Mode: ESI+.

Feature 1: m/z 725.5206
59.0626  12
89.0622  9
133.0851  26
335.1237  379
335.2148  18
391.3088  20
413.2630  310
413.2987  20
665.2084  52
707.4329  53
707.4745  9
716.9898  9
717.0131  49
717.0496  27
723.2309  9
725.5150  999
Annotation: Formula candidates: C40H74N2O7P+ (score 0.10, explains 57%). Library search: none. Retention 3.5 min.

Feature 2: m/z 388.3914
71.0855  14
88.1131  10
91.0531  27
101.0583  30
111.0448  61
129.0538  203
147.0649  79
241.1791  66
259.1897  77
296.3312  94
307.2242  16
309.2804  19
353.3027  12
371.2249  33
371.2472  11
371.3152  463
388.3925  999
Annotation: Ion formula probably C27H50N+. Retention 3.5 min.

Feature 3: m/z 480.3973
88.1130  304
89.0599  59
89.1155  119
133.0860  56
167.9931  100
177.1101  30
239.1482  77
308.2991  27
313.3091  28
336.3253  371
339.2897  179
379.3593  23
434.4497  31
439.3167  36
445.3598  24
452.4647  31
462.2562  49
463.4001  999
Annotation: Small ions: 133.0860 C6H13O3+, 89.0599 C4H9O2+. No confident formula. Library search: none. Retention 3.6 min.

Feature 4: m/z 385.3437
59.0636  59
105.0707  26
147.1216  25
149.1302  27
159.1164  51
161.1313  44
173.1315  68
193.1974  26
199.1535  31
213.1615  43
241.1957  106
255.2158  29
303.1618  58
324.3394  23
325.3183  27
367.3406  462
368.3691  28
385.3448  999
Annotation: Small ions: 173.1315 C13H17+, 159.1164 C12H15+, 105.0707 C8H9+. No confident formula. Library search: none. Retention 3.6 min.

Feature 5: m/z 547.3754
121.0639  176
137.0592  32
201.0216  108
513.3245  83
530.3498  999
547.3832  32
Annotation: Mass differences fit NH3 to 530.3498. Formula candidates: C31H51N2O6+ (score 0.28, explains 84%). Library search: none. Retention 3.7 min.

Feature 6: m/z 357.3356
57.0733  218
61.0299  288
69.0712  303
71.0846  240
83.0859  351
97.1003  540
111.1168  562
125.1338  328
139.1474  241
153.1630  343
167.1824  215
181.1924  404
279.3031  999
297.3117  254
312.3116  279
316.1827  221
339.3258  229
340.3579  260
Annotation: C22H45O3+; most likely C22H44O3 as [M+H]+. No structure assigned. Estimated probability 0.87. Retention 3.7 min.
Candidates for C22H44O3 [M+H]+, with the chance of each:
- 2-hydroxyicosyl acetate, CCCCCCCCCCCCCCCCCCC(O)COC(C)=O (8%)
- [(7R,11R)-3-hydroxy-3,7,11,15-tetramethylhexadecyl] acetate, CC(=O)OCCC(C)(O)CCCC(C)CCCC(C)CCCC(C)C (5%)
- 20-hydroxyicosyl acetate, CC(=O)OCCCCCCCCCCCCCCCCCCCCO (4%)
- something else (83%)
Peak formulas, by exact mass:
- 71.0846 C5H11+
- 83.0859 C6H11+
- 97.1003 C7H13+
- 111.1168 C8H15+
- 139.1474 C10H19+
- 153.1630 C11H21+
- 279.3031 C20H39+ (loss of C2H6O3)
- 339.3258 C22H43O2+ (loss of H2O)

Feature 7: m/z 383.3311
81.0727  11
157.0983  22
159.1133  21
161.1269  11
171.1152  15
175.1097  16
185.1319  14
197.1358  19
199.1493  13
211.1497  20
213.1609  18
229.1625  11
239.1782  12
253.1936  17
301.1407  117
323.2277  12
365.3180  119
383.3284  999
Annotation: Ion formula probably C27H43O+. The call may need more than this one scan. Retention 3.8 min.

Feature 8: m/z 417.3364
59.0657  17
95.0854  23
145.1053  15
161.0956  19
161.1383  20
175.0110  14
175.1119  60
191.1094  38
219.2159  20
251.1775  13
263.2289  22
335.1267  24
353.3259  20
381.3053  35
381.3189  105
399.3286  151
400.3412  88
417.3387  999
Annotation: Composition C27H45O3+; not identified further. Retention 3.8 min.

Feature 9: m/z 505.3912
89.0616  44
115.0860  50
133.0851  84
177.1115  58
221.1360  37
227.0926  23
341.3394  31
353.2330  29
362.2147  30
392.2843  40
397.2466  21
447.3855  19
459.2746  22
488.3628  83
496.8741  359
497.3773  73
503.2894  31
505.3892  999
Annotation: Mass differences fit NH3 to 488.3628. Small ions: 115.0860 C5H11N2O+. No confident formula. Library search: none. Retention 3.8 min.

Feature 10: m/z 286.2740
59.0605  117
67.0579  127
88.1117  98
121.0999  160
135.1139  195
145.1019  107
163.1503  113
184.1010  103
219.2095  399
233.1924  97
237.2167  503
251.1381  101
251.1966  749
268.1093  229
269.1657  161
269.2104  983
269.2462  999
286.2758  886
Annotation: Mass differences fit NH3 to 269.2462. Small ions: 88.1117 C5H14N+, 59.0605 C2H7N2+. No confident formula. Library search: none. Retention 3.9 min.

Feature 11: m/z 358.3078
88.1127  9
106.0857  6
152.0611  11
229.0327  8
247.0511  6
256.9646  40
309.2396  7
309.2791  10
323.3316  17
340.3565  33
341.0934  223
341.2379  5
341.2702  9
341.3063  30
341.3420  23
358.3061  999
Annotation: Composition C22H41NNaO+; not identified further. This ion alone may not settle the call. Retention 3.9 min.

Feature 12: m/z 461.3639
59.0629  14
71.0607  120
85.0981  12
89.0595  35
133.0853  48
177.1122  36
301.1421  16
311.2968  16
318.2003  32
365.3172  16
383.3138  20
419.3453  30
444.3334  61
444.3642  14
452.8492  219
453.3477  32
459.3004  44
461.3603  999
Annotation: Small ions: 89.0595 C4H9O2+, 71.0607 C3H7N2+. Often a marker: 89.0595 (polyethylene glycol unit); isomers are possible. No confident formula. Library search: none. Retention 3.9 min.

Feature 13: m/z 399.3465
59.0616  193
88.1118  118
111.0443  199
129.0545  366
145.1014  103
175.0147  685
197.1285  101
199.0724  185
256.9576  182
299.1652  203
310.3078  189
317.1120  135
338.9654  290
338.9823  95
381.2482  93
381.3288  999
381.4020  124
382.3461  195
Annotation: Small ions: 145.1014 C11H13+, 111.0443 C6H7O2+, 88.1118 C5H14N+. No confident formula. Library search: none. Retention 4.0 min.

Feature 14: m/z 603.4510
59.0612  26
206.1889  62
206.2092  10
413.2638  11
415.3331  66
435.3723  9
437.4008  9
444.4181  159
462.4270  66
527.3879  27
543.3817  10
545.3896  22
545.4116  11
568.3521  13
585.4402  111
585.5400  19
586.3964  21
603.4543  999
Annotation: Mass differences fit H2O to 585.4402. Formula candidates: C39H59N2O3+ (score 0.87, explains 69%). If right, neutral C39H58N2O3, [M+H]+. Under C39H59N2O3+: assigned ions: 585.4402 C39H57N2O2+, 545.4116 C36H53N2O2+, 543.3817 C37H51O3+, 527.3879 C37H51O2+, 444.4181 C30H54NO+, 435.3723 C30H47N2+, 206.1889 C14H24N+, 59.0612 C2H7N2+. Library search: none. Retention 4.1 min.

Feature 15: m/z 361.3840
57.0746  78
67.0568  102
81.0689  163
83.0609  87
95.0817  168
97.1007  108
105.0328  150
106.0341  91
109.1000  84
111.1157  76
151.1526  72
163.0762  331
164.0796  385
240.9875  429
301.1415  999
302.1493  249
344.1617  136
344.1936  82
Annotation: Small ions: 111.1157 C8H15+, 97.1007 C7H13+, 83.0609 C4H7N2+, 81.0689 C6H9+. No confident formula. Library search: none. Retention 4.1 min.

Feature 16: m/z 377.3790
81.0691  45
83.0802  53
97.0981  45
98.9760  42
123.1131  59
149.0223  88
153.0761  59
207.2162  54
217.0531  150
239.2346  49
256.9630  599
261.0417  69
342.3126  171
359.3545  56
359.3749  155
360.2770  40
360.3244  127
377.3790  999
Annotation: Small ions: 81.0691 C6H9+. No confident formula. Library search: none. Retention 4.2 min.

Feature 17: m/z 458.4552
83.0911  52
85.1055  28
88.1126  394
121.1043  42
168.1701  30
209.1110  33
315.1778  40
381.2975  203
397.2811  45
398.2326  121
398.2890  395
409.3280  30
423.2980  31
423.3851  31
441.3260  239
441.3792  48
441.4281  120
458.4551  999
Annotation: Mass differences fit NH3 to 441.4281. Small ions: 88.1126 C5H14N+. No confident formula. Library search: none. Retention 4.2 min.

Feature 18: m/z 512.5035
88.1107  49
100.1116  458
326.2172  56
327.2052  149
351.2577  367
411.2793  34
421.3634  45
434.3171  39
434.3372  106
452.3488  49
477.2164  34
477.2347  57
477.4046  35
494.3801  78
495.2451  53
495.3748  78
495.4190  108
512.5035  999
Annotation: Ion formula probably C32H66NO3+. Retention 4.2 min.

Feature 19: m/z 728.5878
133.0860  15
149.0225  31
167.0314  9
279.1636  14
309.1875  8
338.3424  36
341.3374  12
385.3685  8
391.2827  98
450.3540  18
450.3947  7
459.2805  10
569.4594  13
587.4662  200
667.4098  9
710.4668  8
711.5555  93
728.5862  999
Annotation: C38H82NO11+; most likely C38H78O11 as [M+NH4]+. No structure assigned. Retention 4.2 min.

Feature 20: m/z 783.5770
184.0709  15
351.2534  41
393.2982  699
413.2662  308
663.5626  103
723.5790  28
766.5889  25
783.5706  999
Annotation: C46H80NaO8+; most likely C46H80O8 as [M+Na]+. No structure assigned. Estimated probability 0.81. Retention 4.3 min.
Peak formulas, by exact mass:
- 351.2534 C21H35O4+
- 783.5706 C46H80NaO8+ precursor

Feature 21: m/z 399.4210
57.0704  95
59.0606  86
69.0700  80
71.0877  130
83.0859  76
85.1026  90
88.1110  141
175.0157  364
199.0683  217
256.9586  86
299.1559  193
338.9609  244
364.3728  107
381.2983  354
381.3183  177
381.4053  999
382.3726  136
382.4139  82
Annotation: Small ions: 88.1110 C5H14N+, 83.0859 C6H11+, 69.0700 C5H9+, 59.0606 C2H7N2+, 57.0704 C4H9+. No confident formula. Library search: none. Retention 4.4 min.

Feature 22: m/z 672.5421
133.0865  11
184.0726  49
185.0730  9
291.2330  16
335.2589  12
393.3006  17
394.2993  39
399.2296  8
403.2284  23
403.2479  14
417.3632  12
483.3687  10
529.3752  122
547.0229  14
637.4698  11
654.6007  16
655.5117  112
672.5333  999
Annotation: Small ions: 133.0865 C6H13O3+. No confident formula. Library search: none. Retention 4.4 min.

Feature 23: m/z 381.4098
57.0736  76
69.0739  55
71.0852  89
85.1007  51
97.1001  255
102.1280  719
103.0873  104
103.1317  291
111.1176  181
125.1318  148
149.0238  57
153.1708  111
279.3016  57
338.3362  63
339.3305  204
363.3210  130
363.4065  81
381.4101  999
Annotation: Small ions: 125.1318 C9H17+, 111.1176 C8H15+, 103.0873 C4H11N2O+, 102.1280 C6H16N+, 97.1001 C7H13+, 85.1007 C6H13+, 71.0852 C5H11+. No confident formula. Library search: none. Retention 4.4 min.

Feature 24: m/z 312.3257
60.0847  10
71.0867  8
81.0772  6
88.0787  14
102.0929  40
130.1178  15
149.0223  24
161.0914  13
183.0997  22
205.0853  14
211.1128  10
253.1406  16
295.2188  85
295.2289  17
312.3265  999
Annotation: Ion formula probably C20H42NO+. The call may need more than this one scan. Retention 4.5 min.

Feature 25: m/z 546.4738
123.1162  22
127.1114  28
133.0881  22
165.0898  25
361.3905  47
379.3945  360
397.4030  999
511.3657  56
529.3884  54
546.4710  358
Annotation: Formula candidates: C31H64NO6+ (score 0.69, explains 62%). Under C31H64NO6+: assigned ions: 397.4030 C26H53O2+, 379.3945 C26H51O+. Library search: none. Retention 4.5 min.

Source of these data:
Organism or sample type: Aedes albopictus
Treatment: short day photoperiod (8h light:16h dark), diapause
Method: QTOF positive mode
Material: eggs
Time: 11 days post-oviposition
Data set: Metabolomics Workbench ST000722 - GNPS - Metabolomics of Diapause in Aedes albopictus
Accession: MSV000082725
